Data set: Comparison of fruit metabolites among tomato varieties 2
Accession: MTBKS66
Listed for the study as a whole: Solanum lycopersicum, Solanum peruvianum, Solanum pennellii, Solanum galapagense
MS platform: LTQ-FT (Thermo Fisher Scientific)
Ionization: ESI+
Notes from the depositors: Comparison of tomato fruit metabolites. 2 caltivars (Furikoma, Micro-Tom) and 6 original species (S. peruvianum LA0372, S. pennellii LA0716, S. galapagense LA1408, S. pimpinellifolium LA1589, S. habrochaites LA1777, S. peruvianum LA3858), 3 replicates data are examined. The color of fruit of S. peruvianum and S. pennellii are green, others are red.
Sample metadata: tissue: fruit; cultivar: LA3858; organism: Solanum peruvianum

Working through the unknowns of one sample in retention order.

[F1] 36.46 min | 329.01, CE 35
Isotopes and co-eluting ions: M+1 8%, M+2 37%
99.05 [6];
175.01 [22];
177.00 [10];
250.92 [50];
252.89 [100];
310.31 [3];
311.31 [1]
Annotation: Reads as inorganic or metal-containing ion.

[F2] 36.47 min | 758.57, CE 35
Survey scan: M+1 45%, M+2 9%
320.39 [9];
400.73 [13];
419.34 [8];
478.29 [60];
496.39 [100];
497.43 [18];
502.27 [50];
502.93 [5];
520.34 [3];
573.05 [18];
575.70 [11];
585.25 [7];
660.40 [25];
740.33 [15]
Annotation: Best ion formula, uncertain: C42H81NO8P+. A better scan would help confirm this.

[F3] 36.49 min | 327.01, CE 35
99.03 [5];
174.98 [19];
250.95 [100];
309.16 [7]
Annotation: Reads as inorganic or metal-containing ion. A better scan would help confirm this.

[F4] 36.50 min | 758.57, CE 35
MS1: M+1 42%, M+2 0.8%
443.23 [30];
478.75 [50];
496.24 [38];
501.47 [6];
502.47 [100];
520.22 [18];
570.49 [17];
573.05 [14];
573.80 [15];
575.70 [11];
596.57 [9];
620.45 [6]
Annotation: Best ion formula, uncertain: C42H81NO8P+. A better scan would help confirm this.

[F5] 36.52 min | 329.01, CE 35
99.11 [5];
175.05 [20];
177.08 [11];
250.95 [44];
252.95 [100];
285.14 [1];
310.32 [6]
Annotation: Reads as inorganic or metal-containing ion. A better scan would help confirm this.

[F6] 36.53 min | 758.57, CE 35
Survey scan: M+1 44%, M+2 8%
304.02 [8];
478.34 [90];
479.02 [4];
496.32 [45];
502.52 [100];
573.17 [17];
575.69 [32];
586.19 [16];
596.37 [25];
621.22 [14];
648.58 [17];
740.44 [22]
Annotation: Best ion formula, uncertain: C42H81NO8P+. A better scan would help confirm this.

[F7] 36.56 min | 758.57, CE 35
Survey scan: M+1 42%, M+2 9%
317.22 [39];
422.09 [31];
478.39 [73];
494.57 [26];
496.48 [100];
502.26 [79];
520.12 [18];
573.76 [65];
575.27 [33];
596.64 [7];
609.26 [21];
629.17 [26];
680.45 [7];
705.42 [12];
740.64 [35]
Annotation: Best ion formula, uncertain: C42H81NO8P+. A better scan would help confirm this.

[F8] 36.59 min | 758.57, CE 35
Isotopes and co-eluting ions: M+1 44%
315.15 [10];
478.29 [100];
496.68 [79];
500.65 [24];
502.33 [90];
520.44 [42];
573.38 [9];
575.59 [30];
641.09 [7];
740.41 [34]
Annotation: Best ion formula, uncertain: C42H81NO8P+. A better scan would help confirm this.
